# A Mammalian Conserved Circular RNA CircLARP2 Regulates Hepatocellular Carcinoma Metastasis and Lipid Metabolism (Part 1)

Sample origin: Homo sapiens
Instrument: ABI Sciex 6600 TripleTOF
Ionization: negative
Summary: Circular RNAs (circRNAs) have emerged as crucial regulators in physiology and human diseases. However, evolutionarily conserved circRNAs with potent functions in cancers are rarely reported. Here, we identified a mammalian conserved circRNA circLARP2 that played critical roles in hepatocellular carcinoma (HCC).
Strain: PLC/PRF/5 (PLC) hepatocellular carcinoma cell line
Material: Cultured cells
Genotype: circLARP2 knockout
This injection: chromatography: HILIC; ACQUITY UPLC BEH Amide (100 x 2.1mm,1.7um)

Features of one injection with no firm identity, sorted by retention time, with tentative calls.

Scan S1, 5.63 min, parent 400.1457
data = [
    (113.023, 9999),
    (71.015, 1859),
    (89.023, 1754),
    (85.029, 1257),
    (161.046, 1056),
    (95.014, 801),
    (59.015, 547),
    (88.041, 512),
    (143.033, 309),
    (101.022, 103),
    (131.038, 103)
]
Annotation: Small ions: 95.014 C5H3O2-, 88.041 C3H6NO2-, 59.015 C2H3O2-.

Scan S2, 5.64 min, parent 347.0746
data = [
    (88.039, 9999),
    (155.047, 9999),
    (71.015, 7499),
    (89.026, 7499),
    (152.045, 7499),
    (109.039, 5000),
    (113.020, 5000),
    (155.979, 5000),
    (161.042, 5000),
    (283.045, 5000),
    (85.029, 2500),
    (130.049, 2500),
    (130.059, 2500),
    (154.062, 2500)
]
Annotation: Tentative composition C11H20ClO10-. This ion alone may not settle the call.

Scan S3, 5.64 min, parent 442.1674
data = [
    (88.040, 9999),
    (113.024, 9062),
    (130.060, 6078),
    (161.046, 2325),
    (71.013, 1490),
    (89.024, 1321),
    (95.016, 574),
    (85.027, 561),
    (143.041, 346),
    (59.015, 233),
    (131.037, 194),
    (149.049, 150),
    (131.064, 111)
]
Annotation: Small ions: 113.024 C5H5O3-, 89.024 C3H5O3-, 88.040 C3H6NO2-, 71.013 C3H3O2-. Commonly read as 113.024 (hexuronic acid or hexose fragment), though other structures fit.

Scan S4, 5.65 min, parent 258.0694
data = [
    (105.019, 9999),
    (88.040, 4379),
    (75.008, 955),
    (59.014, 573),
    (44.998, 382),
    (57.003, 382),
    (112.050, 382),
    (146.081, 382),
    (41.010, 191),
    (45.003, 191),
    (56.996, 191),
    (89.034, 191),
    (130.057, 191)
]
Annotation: Small ions: 105.019 C3H5O4-, 88.040 C3H6NO2-, 75.008 C2H3O3-, 59.014 C2H3O2-.

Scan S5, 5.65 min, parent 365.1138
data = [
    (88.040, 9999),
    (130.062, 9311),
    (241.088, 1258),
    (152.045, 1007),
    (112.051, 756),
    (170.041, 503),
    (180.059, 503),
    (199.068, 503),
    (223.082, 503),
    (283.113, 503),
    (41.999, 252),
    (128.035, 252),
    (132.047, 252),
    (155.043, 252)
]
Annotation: Small ions: 88.040 C3H6NO2-. Ranked ion formulas (unconfirmed): C12H21N4O7S-, score 0.11.

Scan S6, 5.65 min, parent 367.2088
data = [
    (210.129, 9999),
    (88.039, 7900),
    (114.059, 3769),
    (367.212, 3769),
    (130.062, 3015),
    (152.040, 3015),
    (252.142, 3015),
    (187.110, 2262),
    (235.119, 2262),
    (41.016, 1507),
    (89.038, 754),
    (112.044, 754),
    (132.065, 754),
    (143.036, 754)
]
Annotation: Likely formula C16H28N6O4 ([M-H]-, ion C16H27N6O4-). This scan alone may not settle the call. Estimated probability 0.75.
Chance of each structure for C16H28N6O4 [M-H]-: H-arg-pro-pro-oh sulfate salt, NC(N)=NCCCC(N)C(=O)N1CCCC1C(=O)N1CCCC1C(=O)O (0.29); Pro-Arg-Pro, N=C(N)NCCCC(NC(=O)C1CCCN1)C(=O)N1CCCC1C(=O)O (0.08); something else (0.63)

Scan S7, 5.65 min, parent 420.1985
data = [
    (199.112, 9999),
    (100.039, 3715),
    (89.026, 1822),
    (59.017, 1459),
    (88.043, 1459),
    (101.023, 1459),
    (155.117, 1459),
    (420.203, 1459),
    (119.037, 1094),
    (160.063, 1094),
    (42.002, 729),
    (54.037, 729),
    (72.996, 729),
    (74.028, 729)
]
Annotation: Tentative composition C17H30N3O9-. Estimated probability 0.63.
Chance of each structure for C17H31N3O9 [M-H]-: CC(=O)NC1C(OC(C)C(NC(=O)C(N)C(C)C)C(=O)O)OC(CO)C(O)C1O (in silico) (0.06); CC(=O)NC1C(OC(C)C(N)C(=O)NC(C(=O)O)C(C)C)OC(CO)C(O)C1O (in silico) (0.04); something else (0.90)

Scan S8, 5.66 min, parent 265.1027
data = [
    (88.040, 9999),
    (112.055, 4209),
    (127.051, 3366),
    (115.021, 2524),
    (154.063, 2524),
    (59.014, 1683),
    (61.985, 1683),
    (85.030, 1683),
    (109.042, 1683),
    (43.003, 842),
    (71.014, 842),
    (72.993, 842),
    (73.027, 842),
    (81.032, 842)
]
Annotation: Small ions: 88.040 C3H6NO2-, 85.030 C4H5O2-, 72.993 C2HO3-, 71.014 C3H3O2-, 59.014 C2H3O2-.

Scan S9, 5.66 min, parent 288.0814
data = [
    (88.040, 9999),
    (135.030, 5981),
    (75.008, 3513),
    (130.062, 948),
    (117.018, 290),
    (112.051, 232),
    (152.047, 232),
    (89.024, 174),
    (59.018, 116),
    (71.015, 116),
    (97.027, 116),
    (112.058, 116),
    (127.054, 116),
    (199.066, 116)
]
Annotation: Small ions: 88.040 C3H6NO2-, 75.008 C2H3O3-.

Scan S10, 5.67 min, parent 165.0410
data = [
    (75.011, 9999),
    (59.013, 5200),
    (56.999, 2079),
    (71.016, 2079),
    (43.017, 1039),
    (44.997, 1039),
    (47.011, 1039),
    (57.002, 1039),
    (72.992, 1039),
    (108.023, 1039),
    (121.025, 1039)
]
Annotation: Small ions: 72.992 C2HO3-, 59.013 C2H3O2-, 56.999 C2HO2-.

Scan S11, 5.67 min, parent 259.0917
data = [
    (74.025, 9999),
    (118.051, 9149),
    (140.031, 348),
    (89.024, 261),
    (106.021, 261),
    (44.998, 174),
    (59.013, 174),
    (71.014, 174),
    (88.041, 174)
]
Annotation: Small ions: 118.051 C4H8NO3-, 74.025 C2H4NO2-. Commonly read as 74.025 (glycinate), though other structures fit. Ranked ion formulas (unconfirmed): C10H15N2O6-, score 0.27.

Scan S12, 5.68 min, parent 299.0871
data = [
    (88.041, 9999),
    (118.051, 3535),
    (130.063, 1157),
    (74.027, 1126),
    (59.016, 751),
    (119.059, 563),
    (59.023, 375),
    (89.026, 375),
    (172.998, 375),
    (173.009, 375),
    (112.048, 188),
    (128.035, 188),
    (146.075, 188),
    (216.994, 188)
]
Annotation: Tentative composition C10H14F3N2O5-. This ion alone may not settle the call. Estimated probability 0.71.

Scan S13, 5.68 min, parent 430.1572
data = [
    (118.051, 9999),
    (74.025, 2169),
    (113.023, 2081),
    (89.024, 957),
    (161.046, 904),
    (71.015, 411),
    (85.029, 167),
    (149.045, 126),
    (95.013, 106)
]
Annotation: Tentative composition C15H28NO13-. Estimated probability 0.50.

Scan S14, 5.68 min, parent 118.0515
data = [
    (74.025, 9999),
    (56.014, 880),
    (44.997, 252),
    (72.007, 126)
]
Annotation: Likely threonine, CC(O)C(N)C(=O)O (C4H9NO3, [M-H]-). Estimated probability 0.73.
Chance of each structure for C4H9NO3 [M-H]-: threonine, CC(O)C(N)C(=O)O (0.73); 1-amino-1,3-dihydroxybutan-2-one, CC(O)C(=O)C(N)O (0.05); CC(O)C(O)C=NO (in silico) (0.03); something else (0.19)

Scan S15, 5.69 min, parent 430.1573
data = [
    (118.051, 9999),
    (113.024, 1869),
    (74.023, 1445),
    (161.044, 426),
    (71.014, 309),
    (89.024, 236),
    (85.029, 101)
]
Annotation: Tentative composition C15H28NO13-. Estimated probability 0.50.

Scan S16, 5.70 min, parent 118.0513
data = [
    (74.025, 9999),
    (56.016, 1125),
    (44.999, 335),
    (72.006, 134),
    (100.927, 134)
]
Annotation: Likely threonine, CC(O)C(N)C(=O)O (C4H9NO3, [M-H]-). Estimated probability 0.73.
Chance of each structure for C4H9NO3 [M-H]-: threonine, CC(O)C(N)C(=O)O (0.73); 1-amino-1,3-dihydroxybutan-2-one, CC(O)C(=O)C(N)O (0.05); CC(O)C(O)C=NO (in silico) (0.03); something else (0.19)

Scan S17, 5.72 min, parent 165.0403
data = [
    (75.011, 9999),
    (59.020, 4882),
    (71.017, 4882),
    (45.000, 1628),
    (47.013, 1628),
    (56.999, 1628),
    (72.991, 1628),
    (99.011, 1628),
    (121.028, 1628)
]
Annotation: Tentative composition C5H9O6-. This scan alone may not settle the call. Some main peaks are unassigned, so the spectrum may be mixed.

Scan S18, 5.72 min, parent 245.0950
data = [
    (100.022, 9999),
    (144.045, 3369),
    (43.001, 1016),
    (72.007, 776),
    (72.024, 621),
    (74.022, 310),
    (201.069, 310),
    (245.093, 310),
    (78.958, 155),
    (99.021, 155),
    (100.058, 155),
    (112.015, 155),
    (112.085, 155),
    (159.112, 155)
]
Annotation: Ranked ion formulas (unconfirmed): C10H17N2O3S-, score 0.28.

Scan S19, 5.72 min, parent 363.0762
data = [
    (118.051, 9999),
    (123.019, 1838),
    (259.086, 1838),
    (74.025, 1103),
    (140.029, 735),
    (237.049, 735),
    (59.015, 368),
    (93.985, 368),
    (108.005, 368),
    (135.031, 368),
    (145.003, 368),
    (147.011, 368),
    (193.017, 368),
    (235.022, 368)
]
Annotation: Small ions: 118.051 C4H8NO3-, 74.025 C2H4NO2-. Ranked ion formulas (unconfirmed): C15H15N4O5S-, score 0.26.

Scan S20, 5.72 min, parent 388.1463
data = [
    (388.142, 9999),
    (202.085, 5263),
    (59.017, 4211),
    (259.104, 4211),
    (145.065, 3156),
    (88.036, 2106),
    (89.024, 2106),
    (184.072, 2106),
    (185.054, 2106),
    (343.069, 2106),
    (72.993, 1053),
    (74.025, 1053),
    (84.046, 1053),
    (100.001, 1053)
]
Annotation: Neutral losses: C5H7NO3 to 259.104. Small ions: 89.024 C3H5O3-, 84.046 C4H6NO-, 74.025 C2H4NO2-, 72.993 C2HO3-. Commonly read as 89.024 (lactate), 74.025 (glycinate), though other structures fit.

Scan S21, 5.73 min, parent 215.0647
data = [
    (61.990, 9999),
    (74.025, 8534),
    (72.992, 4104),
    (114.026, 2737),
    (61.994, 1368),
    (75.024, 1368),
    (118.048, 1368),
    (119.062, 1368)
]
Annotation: Small ions: 74.025 C2H4NO2-, 72.992 C2HO3-. Commonly read as 74.025 (glycinate), though other structures fit.

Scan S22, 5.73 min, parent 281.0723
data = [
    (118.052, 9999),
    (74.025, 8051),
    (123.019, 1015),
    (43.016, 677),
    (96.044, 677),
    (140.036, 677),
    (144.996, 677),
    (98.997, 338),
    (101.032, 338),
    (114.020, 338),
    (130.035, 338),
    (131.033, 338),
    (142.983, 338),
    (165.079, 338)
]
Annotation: Small ions: 74.025 C2H4NO2-. Commonly read as 74.025 (glycinate), though other structures fit. Ranked ion formulas (unconfirmed): C11H13N4O3S-, score 0.75. If right, neutral C11H14N4O3S, [M-H]-.

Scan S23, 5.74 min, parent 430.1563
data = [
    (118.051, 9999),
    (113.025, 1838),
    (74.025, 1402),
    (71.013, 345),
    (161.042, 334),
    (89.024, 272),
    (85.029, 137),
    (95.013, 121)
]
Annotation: Tentative composition C15H28NO13-. Estimated probability 0.50.

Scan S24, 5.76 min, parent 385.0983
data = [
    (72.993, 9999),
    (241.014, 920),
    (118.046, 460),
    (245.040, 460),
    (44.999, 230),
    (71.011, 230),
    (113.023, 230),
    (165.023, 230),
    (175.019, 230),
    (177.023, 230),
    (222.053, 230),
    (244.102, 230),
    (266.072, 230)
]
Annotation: Small ions: 72.993 C2HO3-. Ranked ion formulas (unconfirmed): C18H17N4O4S-, score 0.27.

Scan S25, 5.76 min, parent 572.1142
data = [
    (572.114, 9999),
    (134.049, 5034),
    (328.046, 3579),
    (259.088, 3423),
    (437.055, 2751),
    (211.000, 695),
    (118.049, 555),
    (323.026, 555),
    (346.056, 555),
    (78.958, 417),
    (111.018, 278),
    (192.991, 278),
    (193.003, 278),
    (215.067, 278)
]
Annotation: Tentative composition C19H23N7O12P-. This scan alone may not settle the call. Estimated probability 0.73.

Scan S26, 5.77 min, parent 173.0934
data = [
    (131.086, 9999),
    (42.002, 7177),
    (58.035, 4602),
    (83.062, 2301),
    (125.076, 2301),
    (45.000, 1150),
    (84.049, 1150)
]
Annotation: The ion is C7H13N2O3-. Some main peaks are unassigned, so the spectrum may be mixed.

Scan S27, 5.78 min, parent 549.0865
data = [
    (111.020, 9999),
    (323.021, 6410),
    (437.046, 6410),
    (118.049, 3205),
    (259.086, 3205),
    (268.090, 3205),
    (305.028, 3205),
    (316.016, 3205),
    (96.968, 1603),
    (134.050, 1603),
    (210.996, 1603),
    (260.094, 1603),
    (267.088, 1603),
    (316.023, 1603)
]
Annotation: Tentatively Uridylyl-(3',5')-uridine, O=c1ccn(C2OC(COP(=O)(O)OC3C(CO)OC(n4ccc(=O)[nH]c4=O)C3O)C(O)C2O)c(=O)[nH]1 (C18H23N4O14P, [M-H]-). Estimated probability 0.56.
Chance of each structure for C18H23N4O14P [M-H]-: Uridylyl-(3',5')-uridine, O=c1ccn(C2OC(COP(=O)(O)OC3C(CO)OC(n4ccc(=O)[nH]c4=O)C3O)C(O)C2O)c(=O)[nH]1 (0.56); something else (0.44)

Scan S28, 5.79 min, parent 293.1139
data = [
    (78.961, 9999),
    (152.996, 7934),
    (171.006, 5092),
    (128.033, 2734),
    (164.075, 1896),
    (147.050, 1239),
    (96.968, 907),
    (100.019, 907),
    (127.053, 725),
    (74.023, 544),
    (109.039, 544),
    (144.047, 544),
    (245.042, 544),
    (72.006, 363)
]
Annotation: The ion is C14H17N2O5-. This scan alone may not settle the call. Some main peaks are unassigned, so the spectrum may be mixed.

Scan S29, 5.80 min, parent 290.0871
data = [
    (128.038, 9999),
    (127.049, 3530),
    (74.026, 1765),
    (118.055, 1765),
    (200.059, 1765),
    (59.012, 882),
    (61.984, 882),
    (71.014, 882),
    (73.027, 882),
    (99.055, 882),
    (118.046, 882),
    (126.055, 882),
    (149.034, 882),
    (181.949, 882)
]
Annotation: Tentative composition C11H16NO8-. This scan alone may not settle the call. Some main peaks are unassigned, so the spectrum may be mixed.
